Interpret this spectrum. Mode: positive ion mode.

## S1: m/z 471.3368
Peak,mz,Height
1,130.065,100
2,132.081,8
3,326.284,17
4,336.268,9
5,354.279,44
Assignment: Tentative composition C32H43N2O+. Confidence 0.80. It comes off at 455 s.
Peak formulas, by exact mass: 354.279 = C24H36NO+; 336.268 = C24H34N+; 326.284 = C23H36N+; 132.081 = C9H10N+; 130.065 = C9H8N+
Possible structures for C32H42N2O [M+H]+ (probability): O=C1C=CN(CCC2(C3CCCCCCCCC3)CNc3ccccc32)C(Cc2ccccc2)C1, p=12%; CCCCCCCCCCCCN1CC=C(C=Cc2c[nH]c3ccc(OC)cc23)c2ccccc21, p=3%; none of these, p=85%

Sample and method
Species: Homo sapiens
MS platform: Q Exactive
Method: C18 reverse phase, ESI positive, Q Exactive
Clinical group: no disease reported
Extract: methanol-water (1:1)
Material: tooth powder
Study: phase2 1000 teeth
